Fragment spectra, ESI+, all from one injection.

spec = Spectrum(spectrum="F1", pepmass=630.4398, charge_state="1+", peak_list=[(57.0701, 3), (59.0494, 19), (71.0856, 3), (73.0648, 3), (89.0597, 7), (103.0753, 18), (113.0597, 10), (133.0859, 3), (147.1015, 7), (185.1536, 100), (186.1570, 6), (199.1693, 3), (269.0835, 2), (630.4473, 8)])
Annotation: Candidate ion formulas, none certain: C34H64NO7S+ (95% of fragment height). Assuming C34H64NO7S+: fragments: 185.1536 C11H21O2+, 147.1015 C7H15O3+, 113.0597 C6H9O2+, 103.0753 C5H11O2+, 59.0494 C3H7O+. Elutes at 379 s.

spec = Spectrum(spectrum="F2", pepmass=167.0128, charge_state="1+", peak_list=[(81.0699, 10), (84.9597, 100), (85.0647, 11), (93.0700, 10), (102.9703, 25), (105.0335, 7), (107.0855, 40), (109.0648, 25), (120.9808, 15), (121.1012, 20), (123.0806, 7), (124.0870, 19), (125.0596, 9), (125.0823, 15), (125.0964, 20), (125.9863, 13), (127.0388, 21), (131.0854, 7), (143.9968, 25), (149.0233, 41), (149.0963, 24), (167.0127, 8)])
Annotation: Probably not a sample metabolite as such: calcium adduct ion, CaC5H7N2O2+. This scan alone may not settle the call. Elutes at 382 s.

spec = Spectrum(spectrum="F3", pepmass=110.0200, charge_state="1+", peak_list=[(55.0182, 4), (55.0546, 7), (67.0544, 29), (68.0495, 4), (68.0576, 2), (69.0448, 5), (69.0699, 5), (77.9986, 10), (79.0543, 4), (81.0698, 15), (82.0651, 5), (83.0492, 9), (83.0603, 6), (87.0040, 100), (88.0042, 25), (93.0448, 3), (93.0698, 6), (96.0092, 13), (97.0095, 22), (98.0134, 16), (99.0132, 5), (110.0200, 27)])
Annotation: No confident match or formula. Elutes at 373 s.

spec = Spectrum(spectrum="F4", pepmass=307.2261, charge_state="1+", peak_list=[(58.0654, 31), (59.0687, 11), (69.0699, 6, "C5H9+"), (71.0856, 11, "C5H11+"), (81.0699, 9, "C6H9+"), (91.0542, 62, "C7H7+"), (92.0575, 65), (93.0609, 15), (95.0854, 9, "C7H11+"), (99.0804, 8, "C6H11O+"), (107.0855, 6, "C8H11+"), (109.0647, 15, "C7H9O+"), (165.1273, 92, "C11H17O+"), (166.1307, 6), (191.1429, 6, "C13H19O+"), (212.2370, 7), (213.2405, 37), (214.2440, 36), (251.1641, 10, "C15H23O3+ (C4H8 lost)"), (261.2210, 10, "C18H29O+ (CH2O2 lost)"), (289.2159, 37, "C19H29O2+ (H2O lost)"), (307.2270, 100, "C19H31O3+ (precursor)")])
Annotation: Ion formula probably C19H31O3+. Elutes at 379 s.
Candidates for C19H30O3 [M+H]+, with the chance of each: 0.31 9-(3-methyl-5-pentylfuran-2-yl)non-8-enoic acid, CCCCCc1cc(C)c(C=CCCCCCCC(=O)O)o1; 0.69 other

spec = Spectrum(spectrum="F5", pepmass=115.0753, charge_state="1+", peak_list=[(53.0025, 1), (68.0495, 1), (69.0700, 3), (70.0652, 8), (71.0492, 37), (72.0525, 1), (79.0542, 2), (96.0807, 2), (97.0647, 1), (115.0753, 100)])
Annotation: Low-mass fragments fit 71.0492 C4H7O+, 70.0652 C4H8N+, 69.0700 C5H9+. Commonly read as 70.0652 (proline immonium), though other structures fit. Elutes at 383 s.

spec = Spectrum(spectrum="F6", pepmass=542.3896, charge_state="1+", peak_list=[(57.0701, 5, "C4H9+ (piece *CCCC)"), (59.0494, 16, "C3H7O+"), (71.0856, 8, "C5H11+ (piece *CCCCC)"), (81.0699, 5, "C6H9+"), (83.0855, 5, "C6H11+"), (87.0441, 7, "C4H7O2+"), (89.0597, 9, "C4H9O2+ (piece *COCCOC)"), (93.0699, 3), (95.0855, 6, "C7H11+"), (103.0754, 14, "C5H11O2+ (piece *CCOCCOC)"), (107.0855, 5, "C8H11+"), (109.1011, 6, "C8H13+"), (121.1012, 5, "C9H13+"), (125.0961, 4, "C8H13O+"), (133.0859, 6, "C6H13O3+ (piece *COCCOCCOC)"), (135.0805, 3), (147.1016, 5, "C7H15O3+ (piece *CCOCCOCCOC)"), (185.1536, 100, "C11H21O2+ (piece *CCOC(=O)CCCCCCCC)"), (186.1568, 6), (189.1640, 3), (421.3459, 4), (525.3591, 6)])
Annotation: Likely CCCCCCCCC(=O)OCCOCCOCCOCCOCCOCCOCCOCCOC (C26H52O10, [M+NH4]+). Elutes at 383 s.
Candidates for C26H52O10 [M+NH4]+, with the chance of each: 0.71 CCCCCCCCC(=O)OCCOCCOCCOCCOCCOCCOCCOCCOC; 0.29 other

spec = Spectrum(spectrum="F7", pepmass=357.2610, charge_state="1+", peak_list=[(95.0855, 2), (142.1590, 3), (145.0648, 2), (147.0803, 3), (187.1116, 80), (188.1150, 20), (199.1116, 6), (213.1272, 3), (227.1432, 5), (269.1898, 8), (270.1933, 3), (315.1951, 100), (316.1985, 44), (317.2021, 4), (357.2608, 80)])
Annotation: The ion is C18H38NaO5+. Another ion of the same compound would help confirm this. Some main peaks are unassigned, so the spectrum may be mixed. Elutes at 374 s.

spec = Spectrum(spectrum="F8", pepmass=285.1308, charge_state="1+", peak_list=[(57.0702, 3), (67.0544, 2), (69.0699, 3, "C5H9+"), (81.0699, 5, "C6H9+"), (83.0854, 3), (95.0855, 5, "C7H11+"), (97.1013, 2), (109.1011, 4, "C8H13+"), (183.1168, 2), (187.1115, 2), (201.1275, 2), (211.2057, 3), (225.0729, 9, "C15H13S+ (C3H8O lost)"), (225.1635, 6, "C17H21+ (COS lost)"), (239.0887, 17, "C16H15S+ (C2H6O lost)"), (243.1742, 8), (244.2270, 8), (253.1067, 5), (267.1741, 7), (268.1279, 69, "C18H20S+•"), (269.1310, 7), (285.1301, 100, "C18H21OS+ (precursor)")])
Annotation: Likely formula C18H20OS ([M+H]+, ion C18H21OS+). This scan alone may not settle the call. Elutes at 386 s.

spec = Spectrum(spectrum="F9", pepmass=271.2267, charge_state="1+", peak_list=[(57.0702, 22, "C4H9+"), (67.0543, 20, "C5H7+"), (69.0700, 47, "C5H9+"), (81.0699, 57, "C6H9+"), (83.0855, 48, "C6H11+"), (90.0549, 61), (95.0855, 93, "C7H11+"), (97.1012, 39, "C7H13+"), (109.1011, 69, "C8H13+"), (111.1168, 21, "C8H15+"), (121.1011, 20, "C9H13+"), (123.1167, 29, "C9H15+"), (133.1011, 14, "C10H13+"), (135.1167, 30, "C10H15+"), (137.1326, 15, "C10H17+"), (207.2109, 15, "C15H27+ (CH2O2 + H2O lost)"), (211.1479, 25), (217.1949, 21, "C16H25+ (3 H2O lost)"), (231.0803, 100), (235.2057, 21, "C16H27O+ (2 H2O lost)"), (253.1583, 24), (271.2278, 42, "C16H31O3+ (precursor)")])
Annotation: Likely formula C16H30O3 ([M+H]+, ion C16H31O3+). Elutes at 387 s.

spec = Spectrum(spectrum="F10", pepmass=351.1199, charge_state="1+", peak_list=[(57.0702, 10, "C4H9+"), (67.0544, 5, "C5H7+"), (71.0856, 9, "C5H11+"), (81.0699, 7, "C6H9+"), (89.0596, 10), (93.0699, 6, "C7H9+"), (95.0855, 7, "C7H11+"), (107.0855, 5, "C8H11+"), (109.1013, 5, "C8H13+"), (133.0859, 5), (133.1011, 5, "C10H13+"), (147.0805, 4, "C10H11O+"), (147.1169, 5, "C11H15+"), (149.0233, 15, "C8H5O3+"), (150.0674, 8, "C9H10O2+•"), (151.1114, 5, "C10H15O+"), (175.1113, 5, "C12H15O+"), (195.1226, 7), (277.2162, 6), (309.1819, 11), (335.2793, 8), (351.1202, 100, "C19H20NaO5+ (precursor)")])
Annotation: Likely formula C19H20O5 ([M+Na]+, ion C19H20NaO5+). Elutes at 380 s.

spec = Spectrum(spectrum="F11", pepmass=734.5245, charge_state="1+", peak_list=[(57.0701, 14, "C4H9+"), (59.0494, 13, "C3H7O+"), (69.0699, 3), (71.0855, 33, "C5H11+"), (73.0648, 9, "C4H9O+"), (85.1011, 21, "C6H13+"), (87.0440, 11, "C4H7O2+"), (89.0596, 100, "C4H9O2+"), (90.0630, 3), (117.0909, 15, "C6H13O2+"), (127.1480, 4), (130.0862, 4), (131.0702, 4), (133.0858, 50, "C6H13O3+"), (161.1171, 3), (171.1742, 4), (177.1120, 18, "C8H17O4+"), (215.2004, 9, "C13H27O2+"), (221.1381, 4), (259.2265, 6, "C15H31O3+"), (717.4991, 3), (734.5271, 5, "C35H76NO14+ (precursor)")])
Annotation: [M+NH4]+ of C35H72O14; a weak lead is CCCCCCCCCOCCOCCOCCOCCOCCOCCOCCOCCOCCOCCOCCOCCOCCO or something close to it. Likely class: Organooxygen compounds. Elutes at 369 s.
Candidates for C35H72O14 [M+NH4]+, with the chance of each: 0.40 CCCCCCCCCOCCOCCOCCOCCOCCOCCOCCOCCOCCOCCOCCOCCOCCO; 0.60 other

spec = Spectrum(spectrum="F12", pepmass=555.2922, charge_state="1+", peak_list=[(57.0702, 20, "C4H9+"), (59.0494, 5, "C3H7O+"), (67.0543, 7, "C5H7+"), (69.0700, 5, "C5H9+"), (71.0856, 18, "C5H11+"), (81.0699, 10, "C6H9+"), (83.0855, 10, "C6H11+"), (85.1012, 14, "C6H13+"), (89.0597, 13, "C4H9O2+"), (95.0855, 17, "C7H11+"), (97.1012, 6, "C7H13+"), (98.9842, 19, "H4O4P+"), (109.0285, 5, "C6H5O2+"), (109.1011, 11, "C8H13+"), (125.0959, 5, "C8H13O+"), (133.0860, 7, "C6H13O3+"), (155.0103, 100, "C3H8O5P+"), (239.2368, 7, "C16H31O+"), (313.2736, 59, "C19H37O3+"), (314.2767, 6), (317.0631, 6, "C9H18O10P+"), (393.2401, 6, "C19H38O6P+")])
Annotation: Probably LPI 16:0, C25H49O12P, as [M+H-H2O]+. Elutes at 381 s.

spec = Spectrum(spectrum="F13", pepmass=304.2997, charge_state="1+", peak_list=[(58.0654, 11, "C3H8N+"), (69.0335, 2), (69.0699, 1), (81.0698, 2), (91.0542, 34, "C7H7+"), (92.0574, 1), (95.0854, 2, "C7H11+"), (97.1011, 1), (103.0390, 1), (109.1011, 1), (113.0596, 47), (114.0630, 2), (123.1167, 1), (203.1792, 1), (211.2056, 1), (212.2371, 20, "C14H30N+ (C7H8 lost)"), (213.2404, 2), (304.2996, 100, "C21H38N+ (precursor)")])
Annotation: The ion is C21H38N+. Likely class: Benzene and substituted derivatives. Elutes at 387 s.

spec = Spectrum(spectrum="F14", pepmass=378.3210, charge_state="1+", peak_list=[(55.0546, 11, "C4H7+"), (57.0702, 3), (71.0856, 3), (73.0648, 100, "C4H9O+"), (74.0681, 3), (85.1012, 3), (89.0597, 7), (133.0859, 4), (145.1223, 18, "C8H17O2+"), (175.0155, 2), (337.1046, 6)])
Annotation: Ion formula probably C20H44NO5+. Elutes at 377 s.

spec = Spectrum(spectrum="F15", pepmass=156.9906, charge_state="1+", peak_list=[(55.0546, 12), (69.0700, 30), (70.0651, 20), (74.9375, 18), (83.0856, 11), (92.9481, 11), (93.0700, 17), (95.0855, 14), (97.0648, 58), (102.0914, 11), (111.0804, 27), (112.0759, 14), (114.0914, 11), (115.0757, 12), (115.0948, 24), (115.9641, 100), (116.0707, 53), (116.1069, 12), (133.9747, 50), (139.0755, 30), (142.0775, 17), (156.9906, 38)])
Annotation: No confident match or formula. Elutes at 382 s.

spec = Spectrum(spectrum="F16", pepmass=609.3250, charge_state="1+", peak_list=[(55.0546, 1, "C4H7+"), (59.0494, 1, "C3H7O+"), (67.0543, 3, "C5H7+"), (81.0699, 2, "C6H9+"), (83.0854, 2, "C6H11+"), (89.0596, 2, "C4H9O2+"), (95.0853, 1, "C7H11+"), (97.1012, 4, "C7H13+"), (107.0855, 2, "C8H11+"), (109.1011, 4, "C8H13+"), (125.0960, 7, "C8H13O+"), (153.0910, 1, "C9H13O2+"), (189.1121, 7, "C9H17O4+"), (195.0992, 9, "C9H16NaO3+"), (211.0940, 12, "C9H16NaO4+"), (227.1276, 9, "C12H19O4+"), (249.1095, 1, "C12H18NaO4+"), (399.2363, 2), (421.2188, 19, "C21H34NaO7+"), (422.2230, 2), (437.2140, 10, "C21H34NaO8+"), (609.3224, 100, "C30H50NaO11+ (precursor)")])
Annotation: Ion formula probably C30H50NaO11+. Elutes at 371 s.

spec = Spectrum(spectrum="F17", pepmass=459.2924, charge_state="1+", peak_list=[(69.0699, 1), (71.0492, 1), (81.0699, 1), (89.0597, 1, "C4H9O2+"), (93.0698, 1), (95.0856, 1), (107.0856, 1), (109.1012, 1), (115.0753, 25, "C6H11O2+"), (116.0786, 3), (121.1011, 1), (133.0860, 1), (133.1011, 1), (149.0228, 1), (301.1612, 1), (459.2918, 100, "C22H44NaO8+ (precursor)")])
Annotation: Likely formula C22H44O8 ([M+Na]+, ion C22H44NaO8+). This scan alone may not settle the call. Elutes at 384 s.
Candidates for C22H44O8 [M+Na]+, with the chance of each: 0.45 CCCCCCCCCCOCCOCCOCCOCCOCCOCC(=O)O; 0.55 other

spec = Spectrum(spectrum="F18", pepmass=790.5878, charge_state="1+", peak_list=[(57.0338, 8, "C3H5O+"), (59.0494, 100, "C3H7O+"), (87.0440, 2), (99.0804, 3), (115.0753, 6, "C6H11O2+"), (117.0909, 44, "C6H13O2+"), (175.1328, 20, "C9H19O3+"), (233.1745, 7, "C12H25O4+")])
Annotation: Likely CC(O)COC(C)COC(C)COC(C)COC(C)COC(C)COC(C)COC(C)COC(C)COC(C)COC(C)COC(C)COC(C)CO (C39H80O14, [M+NH4]+). Likely class: Organooxygen compounds. Elutes at 385 s.
Candidates for C39H80O14 [M+NH4]+, with the chance of each: 0.77 CC(O)COC(C)COC(C)COC(C)COC(C)COC(C)COC(C)COC(C)COC(C)COC(C)COC(C)COC(C)COC(C)CO; 0.23 other

spec = Spectrum(spectrum="F19", pepmass=778.5504, charge_state="1+", peak_list=[(57.0702, 14, "C4H9+"), (69.0700, 3), (71.0856, 31, "C5H11+"), (73.0648, 10, "C4H9O+"), (85.1011, 19, "C6H13+"), (87.0440, 14, "C4H7O2+"), (89.0596, 100, "C4H9O2+"), (90.0629, 3), (107.0703, 3), (117.0909, 10, "C6H13O2+"), (127.1481, 4), (130.0862, 5), (131.0702, 4), (133.0859, 51, "C6H13O3+"), (161.1170, 3), (171.1741, 3), (177.1120, 20, "C8H17O4+"), (215.2005, 8, "C13H27O2+"), (221.1383, 4), (259.2267, 6, "C15H31O3+"), (761.5233, 3), (778.5563, 4, "C37H80NO15+ (precursor)")])
Annotation: [M+NH4]+ of C37H76O15; a weak lead is CCCCCCCCCOCCOCCOCCOCCOCCOCCOCCOCCOCCOCCOCCOCCOCCOCCO or something close to it. Elutes at 370 s.
Candidates for C37H76O15 [M+NH4]+, with the chance of each: 0.38 CCCCCCCCCOCCOCCOCCOCCOCCOCCOCCOCCOCCOCCOCCOCCOCCOCCO; 0.62 other

spec = Spectrum(spectrum="F20", pepmass=377.2301, charge_state="1+", peak_list=[(55.0545, 5, "C4H7+"), (57.0702, 6, "C4H9+"), (58.0654, 10), (69.0700, 5, "C5H9+"), (73.0648, 15, "C4H9O+"), (81.0699, 6, "C6H9+"), (83.0855, 5, "C6H11+"), (91.0542, 20, "C7H7+"), (93.0697, 5, "C7H9+"), (95.0855, 10, "C7H11+"), (97.1012, 10, "C7H13+"), (107.0855, 6, "C8H11+"), (109.1012, 6, "C8H13+"), (125.0962, 8, "C8H13O+"), (149.0234, 5, "C8H5O3+"), (205.1218, 4, "C13H17O2+"), (217.1430, 8, "C11H21O4+"), (239.2368, 5, "C16H31O+"), (268.2995, 5), (284.2946, 4), (337.1048, 20), (377.2285, 100, "C20H34NaO5+ (precursor)")])
Annotation: Ion formula probably C20H34NaO5+. Elutes at 383 s.

spec = Spectrum(spectrum="F21", pepmass=586.4159, charge_state="1+", peak_list=[(59.0494, 3), (71.0856, 3), (81.0699, 2), (85.1011, 2), (87.0441, 2), (89.0597, 20, "C4H9O2+ (piece *CCOCCO)"), (95.0855, 2), (97.1012, 3), (109.1012, 2), (125.0961, 4, "C8H13O+"), (133.0859, 12, "C6H13O3+ (piece *CCOCCOCCO)"), (177.1122, 4), (189.1123, 4, "C9H17O4+"), (199.1692, 100, "C12H23O2+ (piece *CCOC(=O)CCCCCCCCC)"), (200.1725, 6), (227.1277, 4, "C12H19O4+"), (399.2383, 3)])
Annotation: Likely CCCCCCCCCC(=O)OCCOCCOCCOCCOCCOCCOCCOCCOCCO (C28H56O11, [M+NH4]+). Likely class: Fatty Acyls. Elutes at 374 s.
Candidates for C28H56O11 [M+NH4]+, with the chance of each: 0.73 CCCCCCCCCC(=O)OCCOCCOCCOCCOCCOCCOCCOCCOCCO; 0.27 other

spec = Spectrum(spectrum="F22", pepmass=690.4983, charge_state="1+", peak_list=[(57.0701, 12, "C4H9+"), (69.0700, 3), (71.0856, 30, "C5H11+"), (73.0648, 9, "C4H9O+"), (85.1011, 20, "C6H13+"), (87.0440, 10, "C4H7O2+"), (89.0596, 100, "C4H9O2+"), (90.0630, 2), (117.0909, 8, "C6H13O2+"), (127.1481, 4), (130.0863, 3), (131.0702, 3), (133.0858, 51, "C6H13O3+"), (161.1171, 2), (171.1743, 4), (175.0965, 2), (177.1120, 18, "C8H17O4+"), (215.2004, 9, "C13H27O2+"), (221.1382, 4, "C10H21O5+"), (259.2267, 6, "C15H31O3+"), (673.4727, 5, "C33H69O13+ (NH3 lost)"), (690.4999, 5, "C33H72NO13+ (precursor)")])
Annotation: Tentatively CCCCCCCCCOCCOCCOCCOCCOCCOCCOCCOCCOCCOCCOCCOCCO (C33H68O13, [M+NH4]+). Likely class: Organooxygen compounds. Elutes at 369 s.
Candidates for C33H68O13 [M+NH4]+, with the chance of each: 0.53 CCCCCCCCCOCCOCCOCCOCCOCCOCCOCCOCCOCCOCCOCCOCCO; 0.47 other

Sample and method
Source given for the study: built environment
MS platform: Q Exactive
Study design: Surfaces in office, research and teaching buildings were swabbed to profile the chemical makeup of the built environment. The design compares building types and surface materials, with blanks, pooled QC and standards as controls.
This injection: surface location: floor_by_exit; method: C18 positive ESI Q Exactive Plus; setting: research building; material: cloth surface swab; extract: 50% ethanol
Study: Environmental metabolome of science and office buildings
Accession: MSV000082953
